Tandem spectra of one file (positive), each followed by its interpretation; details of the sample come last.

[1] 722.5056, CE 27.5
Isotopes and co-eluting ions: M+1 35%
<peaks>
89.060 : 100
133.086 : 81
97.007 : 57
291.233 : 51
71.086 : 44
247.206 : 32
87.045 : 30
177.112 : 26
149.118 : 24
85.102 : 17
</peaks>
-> [M+NH4]+ of C37H68O12; a weak lead is CCCCCCCCCc1ccc(OCCOCCOCCOCCOCCOCCOCCOCCOCCOCCOCCO)cc1 or something close to it. Likely class: Phenol ethers. It comes off at 2.2 min.
Annotated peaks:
  71.086 = C5H11+
  85.102 = C6H13+
  87.045 = C4H7O2+
  89.060 = C4H9O2+
  133.086 = C6H13O3+
  149.118 = C7H17O3+
  177.112 = C8H17O4+
  247.206 = C17H27O+
  291.233 = C19H31O2+
Possible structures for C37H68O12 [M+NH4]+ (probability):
  CCCCCCCCCc1ccc(OCCOCCOCCOCCOCCOCCOCCOCCOCCOCCOCCO)cc1 0.37
  CCCCCCC(C)(C)c1ccc(OCCOCCOCCOCCOCCOCCOCCOCCOCCOCCOCCO)cc1 0.11
  CCC(C)CCC(CC)c1ccc(OCCOCCOCCOCCOCCOCCOCCOCCOCCOCCOCCO)cc1 0.06
  none of these 0.46

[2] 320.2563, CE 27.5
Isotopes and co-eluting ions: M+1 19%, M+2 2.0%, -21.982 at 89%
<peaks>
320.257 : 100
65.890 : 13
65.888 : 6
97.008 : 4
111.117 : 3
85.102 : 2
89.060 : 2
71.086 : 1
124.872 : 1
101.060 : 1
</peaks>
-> Ion formula C18H35NNaO2+; adduct and structure open. Another ion of the same compound would help confirm this. It comes off at 2.5 min.

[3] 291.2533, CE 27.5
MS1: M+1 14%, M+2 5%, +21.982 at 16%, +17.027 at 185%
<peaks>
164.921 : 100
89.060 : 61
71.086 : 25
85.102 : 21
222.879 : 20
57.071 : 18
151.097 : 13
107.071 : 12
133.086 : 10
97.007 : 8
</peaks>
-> Ion formula C16H35O4+; adduct and structure open. It comes off at 2.2 min.
Annotated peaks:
  57.071 = C4H9+
  71.086 = C5H11+
  85.102 = C6H13+
  107.071 = C4H11O3+ loss of C12H24O
  151.097 = C6H15O4+ loss of C10H20

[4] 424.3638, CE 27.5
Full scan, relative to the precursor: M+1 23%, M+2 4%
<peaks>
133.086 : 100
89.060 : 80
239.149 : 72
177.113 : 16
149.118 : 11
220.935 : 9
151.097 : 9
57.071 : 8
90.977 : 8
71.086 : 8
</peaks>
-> Likely Laureth-5, CCCCCCCCCCCCOCCOCCOCCOCCOCCO or a close isomer (C22H46O6, [M+NH4]+). Likely class: Organooxygen compounds. It comes off at 2.4 min.
Annotated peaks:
  57.071 = C4H9+
  71.086 = C5H11+
  149.118 = C7H17O3+
  151.097 = C6H15O4+
  239.149 = C10H23O6+ loss of C12H27N
Possible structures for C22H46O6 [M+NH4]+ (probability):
  Laureth-5, CCCCCCCCCCCCOCCOCCOCCOCCOCCO 0.48
  CCCCCCCCCCC(C)OCCOCCOCCOCCOCCO 0.17
  CCCCCCCCCC(CC)OCCOCCOCCOCCOCCO 0.09
  CCCCCCCC(CCCC)OCCOCCOCCOCCOCCO 0.04
  none of these 0.22

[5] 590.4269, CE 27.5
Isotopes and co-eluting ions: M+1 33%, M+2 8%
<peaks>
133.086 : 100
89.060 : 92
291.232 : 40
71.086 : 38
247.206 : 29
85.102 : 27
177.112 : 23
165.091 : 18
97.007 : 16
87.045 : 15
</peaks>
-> [M+NH4]+ of C31H56O9; a weak lead is CCCCCCCCCc1ccc(OCCOCCOCCOCCOCCOCCOCCOCCO)cc1 or something close to it. It comes off at 2.3 min.
Annotated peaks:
  71.086 = C5H11+
  85.102 = C6H13+
  87.045 = C4H7O2+
  165.091 = C10H13O2+
  247.206 = C17H27O+
  291.232 = C19H31O2+
Possible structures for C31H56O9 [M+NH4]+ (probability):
  CCCCCCCCCc1ccc(OCCOCCOCCOCCOCCOCCOCCOCCO)cc1 0.42
  CCCCCCC(C)(C)c1ccc(OCCOCCOCCOCCOCCOCCOCCOCCO)cc1 0.07
  CCC(C)CCC(CC)c1ccc(OCCOCCOCCOCCOCCOCCOCCOCCO)cc1 0.03
  none of these 0.48

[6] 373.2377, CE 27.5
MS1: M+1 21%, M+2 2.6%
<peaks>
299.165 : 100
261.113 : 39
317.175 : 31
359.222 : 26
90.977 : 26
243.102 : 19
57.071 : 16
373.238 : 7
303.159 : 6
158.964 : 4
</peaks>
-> Tentative composition C23H33O4+. It comes off at 2.5 min.
Annotated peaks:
  57.071 = C4H9+
  243.102 = C15H15O3+ loss of C8H18O
  261.113 = C15H17O4+ loss of C8H16
  299.165 = C19H23O3+ loss of C4H10O
  303.159 = C18H23O4+ loss of C5H10
  317.175 = C19H25O4+ loss of C4H8
  359.222 = C22H31O4+ loss of CH2
  373.238 = precursor

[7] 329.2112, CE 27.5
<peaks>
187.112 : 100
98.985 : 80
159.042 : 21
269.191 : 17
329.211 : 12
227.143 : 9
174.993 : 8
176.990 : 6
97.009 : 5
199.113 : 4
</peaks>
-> C21H29O3+; most likely C21H28O3 as [M+H]+. No structure assigned. The spectrum may be mixed. It comes off at 2.3 min.
Annotated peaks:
  187.112 = C13H15O+ loss of C8H14O2
  199.113 = C14H15O+ loss of C7H14O2
  227.143 = C16H19O+ loss of C5H10O2
  269.191 = C19H25O+ loss of C2H4O2
  329.211 = precursor
Possible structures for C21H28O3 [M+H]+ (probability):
  methyl 7-oxodehydroabietate, COC(=O)C1(C)CCCC2(C)c3ccc(C(C)C)cc3C(=O)CC12 0.41
  COC(=O)C1(C)CCCC2(C)c3cc(O)c(C(C)C)cc3C=CC12 0.06
  C=C(C)c1cc(O)cc2c1CCC1C(C)(C(=O)OC)CCCC21C 0.06
  none of these 0.47

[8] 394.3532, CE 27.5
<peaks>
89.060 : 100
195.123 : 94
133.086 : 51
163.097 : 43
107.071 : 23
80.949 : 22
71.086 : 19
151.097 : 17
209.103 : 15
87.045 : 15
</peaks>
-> Tentative composition C21H48NO5+. The spectrum may be mixed. It comes off at 2.4 min.
Annotated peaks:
  71.086 = C5H11+
  87.045 = C4H7O2+
  107.071 = C4H11O3+
  151.097 = C6H15O4+
  163.097 = C7H15O4+
  195.123 = C8H19O5+ loss of C13H29N
Possible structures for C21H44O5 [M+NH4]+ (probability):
  2-[2-[2-(2-tridecoxyethoxy)ethoxy]ethoxy]ethanol, CCCCCCCCCCCCCOCCOCCOCCOCCO 0.18
  none of these 0.82

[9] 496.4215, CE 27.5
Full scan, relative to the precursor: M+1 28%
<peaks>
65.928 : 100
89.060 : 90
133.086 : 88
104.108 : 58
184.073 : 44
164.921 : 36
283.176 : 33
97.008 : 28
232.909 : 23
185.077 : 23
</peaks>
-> By mass alone: 133.086 C6H13O3+, 104.108 C5H14NO+, 89.060 C4H9O2+. It comes off at 2.4 min.

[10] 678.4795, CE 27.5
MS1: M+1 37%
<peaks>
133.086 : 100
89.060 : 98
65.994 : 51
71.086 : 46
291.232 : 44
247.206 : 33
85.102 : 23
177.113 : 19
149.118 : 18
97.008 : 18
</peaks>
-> [M+NH4]+ of C35H64O11; a weak lead is CC(C)CCCCCCc1ccc(OCCOCCOCCOCCOCCOCCOCCOCCOCCOCCO)cc1 or something close to it. Likely class: Phenol ethers. It comes off at 2.2 min.
Annotated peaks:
  71.086 = C5H11+
  85.102 = C6H13+
  89.060 = C4H9O2+
  133.086 = C6H13O3+
  149.118 = C7H17O3+
  177.113 = C8H17O4+
  247.206 = C17H27O+
  291.232 = C19H31O2+
Possible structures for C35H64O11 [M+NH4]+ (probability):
  CCCCCCCCCc1ccc(OCCOCCOCCOCCOCCOCCOCCOCCOCCOCCO)cc1 0.29
  CCCCCCC(C)(C)c1ccc(OCCOCCOCCOCCOCCOCCOCCOCCOCCOCCO)cc1 0.14
  CC(C)C(C)CC(C)(C)c1ccc(OCCOCCOCCOCCOCCOCCOCCOCCOCCOCCO)cc1 0.06
  CC(C)CCCCCCc1ccc(OCCOCCOCCOCCOCCOCCOCCOCCOCCOCCO)cc1 0.03
  none of these 0.48

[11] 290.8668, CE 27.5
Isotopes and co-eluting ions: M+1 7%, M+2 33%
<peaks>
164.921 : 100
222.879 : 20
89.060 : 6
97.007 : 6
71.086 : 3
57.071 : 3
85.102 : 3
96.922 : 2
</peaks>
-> Likely inorganic or metal-containing ion. It comes off at 2.5 min.

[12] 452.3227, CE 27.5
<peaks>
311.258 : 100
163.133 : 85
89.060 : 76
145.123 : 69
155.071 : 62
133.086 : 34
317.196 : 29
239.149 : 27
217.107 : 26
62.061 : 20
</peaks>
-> [M+NH4]+ of C22H42O8; best candidate, uncertain: Bis[2-(2-butoxyethoxy)ethyl] hexandioate, CCCCOCCOCCOC(=O)CCCCC(=O)OCCOCCOCCCC. The spectrum may be mixed. It comes off at 2.4 min.
Annotated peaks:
  89.060 = C4H9O2+
  133.086 = C6H13O3+
  145.123 = C8H17O2+
  155.071 = C8H11O3+
  163.133 = C8H19O3+
  217.107 = C10H17O5+
  239.149 = C10H23O6+
  311.258 = C19H35O3+ loss of C3H11NO5
Possible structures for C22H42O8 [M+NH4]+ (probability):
  Bis[2-(2-butoxyethoxy)ethyl] hexandioate, CCCCOCCOCCOC(=O)CCCCC(=O)OCCOCCOCCCC 0.69
  none of these 0.31

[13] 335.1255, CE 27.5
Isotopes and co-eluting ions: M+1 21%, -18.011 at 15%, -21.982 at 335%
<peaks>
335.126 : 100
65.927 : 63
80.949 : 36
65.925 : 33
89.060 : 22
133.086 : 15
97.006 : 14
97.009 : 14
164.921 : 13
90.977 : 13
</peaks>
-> Ion formula C19H20NaO4+; adduct and structure open. Another ion of the same compound would help confirm this. It comes off at 2.2 min.

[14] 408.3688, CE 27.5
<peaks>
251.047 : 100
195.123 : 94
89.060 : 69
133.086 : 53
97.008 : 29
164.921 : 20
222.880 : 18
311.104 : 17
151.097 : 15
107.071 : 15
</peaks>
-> Tentative composition C22H50NO5+. The spectrum may be mixed. It comes off at 2.5 min.
Annotated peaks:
  107.071 = C4H11O3+
  151.097 = C6H15O4+
  195.123 = C8H19O5+
Possible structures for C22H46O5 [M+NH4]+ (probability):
  2-[2-[2-(2-tetradecoxyethoxy)ethoxy]ethoxy]ethanol, CCCCCCCCCCCCCCOCCOCCOCCOCCO 0.39
  CCCCCCCCCCCCC(C)OCCOCCOCCOCCO (in silico) 0.03
  none of these 0.58

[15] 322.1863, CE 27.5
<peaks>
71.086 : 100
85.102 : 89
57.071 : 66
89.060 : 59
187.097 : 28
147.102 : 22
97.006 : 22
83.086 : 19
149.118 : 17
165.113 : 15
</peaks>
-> Tentative composition C14H28NO7+. The spectrum may be mixed. It comes off at 2.2 min.
Annotated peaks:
  57.071 = C4H9+
  71.086 = C5H11+
  83.086 = C6H11+
  85.102 = C6H13+
  89.060 = C4H9O2+
  147.102 = C7H15O3+ loss of C7H13NO4
  149.118 = C7H17O3+ loss of C7H11NO4
  165.113 = C7H17O4+ loss of C7H11NO3
  187.097 = C9H15O4+ loss of C5H13NO3

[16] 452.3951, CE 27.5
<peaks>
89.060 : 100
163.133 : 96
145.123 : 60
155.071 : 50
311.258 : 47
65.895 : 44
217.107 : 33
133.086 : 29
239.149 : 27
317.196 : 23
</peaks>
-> C24H54NO6+; most likely C24H50O6 as [M+NH4]+. No structure assigned. A better scan would help confirm this. The spectrum may be mixed. It comes off at 2.4 min.
Annotated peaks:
  145.123 = C8H17O2+
  155.071 = C8H11O3+
  163.133 = C8H19O3+
  239.149 = C10H23O6+
Possible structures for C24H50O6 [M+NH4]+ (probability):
  CCCCCCCCCCCCCCOCCOCCOCCOCCOCCO 0.21
  CCCCCCCCCCOCCOCCOCCOCCOCCOCCCC 0.06
  none of these 0.73

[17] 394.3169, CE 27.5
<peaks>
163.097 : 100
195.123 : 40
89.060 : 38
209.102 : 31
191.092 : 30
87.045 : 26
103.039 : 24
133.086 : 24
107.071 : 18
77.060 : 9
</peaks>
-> C20H44NO6+; most likely C20H40O6 as [M+NH4]+. No structure assigned. The spectrum may be mixed. It comes off at 2.3 min.
Annotated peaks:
  77.060 = C3H9O2+
  87.045 = C4H7O2+
  89.060 = C4H9O2+
  103.039 = C4H7O3+
  107.071 = C4H11O3+
  133.086 = C6H13O3+
  163.097 = C7H15O4+
  191.092 = C8H15O5+
  195.123 = C8H19O5+ loss of C12H25NO
  209.102 = C8H17O6+ loss of C12H27N
Possible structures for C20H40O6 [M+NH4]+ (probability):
  2-[2-[2-(2-dodecoxyethoxy)ethoxy]ethoxy]acetic acid, CCCCCCCCCCCCOCCOCCOCCOCC(=O)O 0.11
  CCCCCCCCCCCCOC(=O)COCCOCCOCCO (in silico) 0.09
  none of these 0.80

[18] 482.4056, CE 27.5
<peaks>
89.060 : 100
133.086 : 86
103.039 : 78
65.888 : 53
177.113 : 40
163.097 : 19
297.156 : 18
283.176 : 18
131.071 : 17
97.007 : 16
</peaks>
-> Tentative composition C25H56NO7+. The spectrum may be mixed. It comes off at 2.2 min.
Annotated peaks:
  103.039 = C4H7O3+
  131.071 = C6H11O3+
  163.097 = C7H15O4+
  283.176 = C12H27O7+ loss of C13H29N
Possible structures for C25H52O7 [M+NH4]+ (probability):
  CCCCCCCCCCCCCOCCOCCOCCOCCOCCOCCO 0.26
  CCCCCCCCCCCC(C)OCCOCCOCCOCCOCCOCCO (in silico) 0.03
  none of these 0.71

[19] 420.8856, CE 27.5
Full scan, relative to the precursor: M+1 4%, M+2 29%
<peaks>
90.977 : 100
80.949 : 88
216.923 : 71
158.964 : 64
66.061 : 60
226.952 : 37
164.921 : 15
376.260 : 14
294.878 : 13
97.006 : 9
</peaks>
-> Likely inorganic or metal-containing ion. It comes off at 2.4 min.

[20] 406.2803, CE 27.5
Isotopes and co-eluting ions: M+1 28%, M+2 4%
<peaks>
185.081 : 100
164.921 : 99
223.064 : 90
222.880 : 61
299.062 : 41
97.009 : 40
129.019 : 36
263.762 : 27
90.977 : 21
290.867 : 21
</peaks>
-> C20H40NO7+; most likely C20H36O7 as [M+NH4]+. No structure assigned. Some main peaks are unassigned, so the spectrum may be mixed. It comes off at 2.3 min.

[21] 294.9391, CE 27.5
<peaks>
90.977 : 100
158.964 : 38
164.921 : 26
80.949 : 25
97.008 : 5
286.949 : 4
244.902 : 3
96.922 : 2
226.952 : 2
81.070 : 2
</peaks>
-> Likely inorganic or metal-containing ion. The spectrum may be mixed. It comes off at 2.4 min.

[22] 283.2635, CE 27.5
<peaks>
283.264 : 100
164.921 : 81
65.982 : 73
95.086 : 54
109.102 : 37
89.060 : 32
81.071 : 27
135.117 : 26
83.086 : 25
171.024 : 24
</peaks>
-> C18H35O2+; most likely C18H34O2 as [M+H]+. No structure assigned. The spectrum may be mixed. It comes off at 2.3 min.
Annotated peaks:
  81.071 = C6H9+
  83.086 = C6H11+
  95.086 = C7H11+ loss of C11H24O2
  109.102 = C8H13+ loss of C10H22O2
  135.117 = C10H15+ loss of C8H20O2
  283.264 = precursor

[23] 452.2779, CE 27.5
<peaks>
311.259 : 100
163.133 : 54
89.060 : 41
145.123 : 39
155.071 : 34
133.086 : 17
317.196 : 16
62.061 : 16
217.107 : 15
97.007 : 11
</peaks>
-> C21H43NO7P+; most likely C21H42NO7P as [M+H]+. No structure assigned. Likely class: Glycerophospholipids. The spectrum may be mixed. It comes off at 2.3 min.
Annotated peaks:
  62.061 = C2H8NO+
  89.060 = C4H9O2+
  133.086 = C6H13O3+
  145.123 = C8H17O2+
  155.071 = C8H11O3+
  163.133 = C8H19O3+
  311.259 = C19H35O3+ loss of C2H8NO4P

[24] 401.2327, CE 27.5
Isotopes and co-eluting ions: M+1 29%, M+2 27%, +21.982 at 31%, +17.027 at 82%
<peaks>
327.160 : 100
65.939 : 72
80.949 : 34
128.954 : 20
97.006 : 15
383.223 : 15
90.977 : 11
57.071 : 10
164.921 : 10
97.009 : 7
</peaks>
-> C24H33O5+; most likely C24H32O5 as [M+H]+. No structure assigned. Some main peaks are unassigned, so the spectrum may be mixed. It comes off at 2.2 min.

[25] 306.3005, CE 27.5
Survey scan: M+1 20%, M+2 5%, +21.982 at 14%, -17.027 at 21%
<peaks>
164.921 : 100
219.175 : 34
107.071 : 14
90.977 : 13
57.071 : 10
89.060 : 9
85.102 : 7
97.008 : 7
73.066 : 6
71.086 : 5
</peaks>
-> C17H40NO3+; most likely C17H36O3 as [M+NH4]+. No structure assigned. Some main peaks are unassigned, so the spectrum may be mixed. It comes off at 2.3 min.

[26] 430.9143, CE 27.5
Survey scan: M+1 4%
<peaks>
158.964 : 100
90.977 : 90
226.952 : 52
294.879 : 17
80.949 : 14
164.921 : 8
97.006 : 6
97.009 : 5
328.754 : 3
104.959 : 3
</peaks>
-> Probably not a sample metabolite as such: salt cluster ion, C6H6O12Na7+. It comes off at 2.5 min.

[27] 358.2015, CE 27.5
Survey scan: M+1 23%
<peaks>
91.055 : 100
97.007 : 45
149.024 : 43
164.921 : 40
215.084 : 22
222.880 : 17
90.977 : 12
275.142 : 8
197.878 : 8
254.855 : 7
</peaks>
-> C21H28NO4+; most likely C21H24O4 as [M+NH4]+. No structure assigned. Likely class: Benzene and substituted derivatives. A better scan would help confirm this. It comes off at 2.4 min.
Annotated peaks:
  91.055 = C7H7+
  149.024 = C8H5O3+
Possible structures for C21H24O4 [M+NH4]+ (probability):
  1-O-butyl 2-O-(1-phenylpropyl) benzene-1,2-dicarboxylate, CCCCOC(=O)c1ccccc1C(=O)OC(CC)c1ccccc1 0.10
  1-O-butyl 2-O-(3-phenylpropyl) benzene-1,2-dicarboxylate, CCCCOC(=O)c1ccccc1C(=O)OCCCc1ccccc1 0.05
  1-O-butyl 3-O-(3-phenylpropyl) benzene-1,3-dicarboxylate, CCCCOC(=O)c1cccc(C(=O)OCCCc2ccccc2)c1 0.03
  none of these 0.82

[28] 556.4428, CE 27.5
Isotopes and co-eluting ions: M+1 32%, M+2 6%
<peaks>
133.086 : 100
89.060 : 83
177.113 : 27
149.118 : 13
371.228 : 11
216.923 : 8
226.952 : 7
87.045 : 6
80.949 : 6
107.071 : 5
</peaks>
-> [M+NH4]+ of C28H58O9; a weak lead is Octaethylene glycol monododecyl ether, CCCCCCCCCCCCOCCOCCOCCOCCOCCOCCOCCOCCO or something close to it. Likely class: Organooxygen compounds. It comes off at 2.3 min.
Annotated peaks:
  87.045 = C4H7O2+
  89.060 = C4H9O2+
  107.071 = C4H11O3+
  133.086 = C6H13O3+
  149.118 = C7H17O3+
  177.113 = C8H17O4+
  371.228 = C16H35O9+ loss of C12H27N
Possible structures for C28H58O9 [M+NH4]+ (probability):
  Octaethylene glycol monododecyl ether, CCCCCCCCCCCCOCCOCCOCCOCCOCCOCCOCCOCCO 0.69
  none of these 0.31

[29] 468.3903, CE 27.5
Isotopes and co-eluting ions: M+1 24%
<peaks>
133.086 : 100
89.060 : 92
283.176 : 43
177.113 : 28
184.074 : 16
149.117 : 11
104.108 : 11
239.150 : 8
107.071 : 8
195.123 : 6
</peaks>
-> C24H54NO7+; most likely C24H50O7 as [M+NH4]+. No structure assigned. Likely class: Organooxygen compounds. It comes off at 2.3 min.
Annotated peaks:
  107.071 = C4H11O3+
  149.117 = C7H17O3+
  195.123 = C8H19O5+
  239.150 = C10H23O6+
  283.176 = C12H27O7+ loss of C12H27N
Possible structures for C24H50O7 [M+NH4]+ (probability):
  Hexaethylene glycol monododecyl ether, CCCCCCCCCCCCOCCOCCOCCOCCOCCOCCO 0.19
  none of these 0.81

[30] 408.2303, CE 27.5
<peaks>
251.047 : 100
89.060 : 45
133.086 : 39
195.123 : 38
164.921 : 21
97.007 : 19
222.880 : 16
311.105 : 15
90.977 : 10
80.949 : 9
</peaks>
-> By mass alone: 133.086 C6H13O3+. The spectrum may be mixed. It comes off at 2.2 min.

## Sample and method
Species: Homo sapiens
Mass spectrometer: Thermo Q Exactive Orbitrap
Preparation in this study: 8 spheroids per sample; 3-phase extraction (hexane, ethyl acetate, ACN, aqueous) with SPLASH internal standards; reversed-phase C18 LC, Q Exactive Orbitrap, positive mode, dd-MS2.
This injection: strain: TERT-hWA; time: day 12; material: Adipocyte spheroids; method: ACN phase; reversed phase C18; positive mode; extract: ACN phase; treatment: adipogenic differentiation cocktail
Dataset: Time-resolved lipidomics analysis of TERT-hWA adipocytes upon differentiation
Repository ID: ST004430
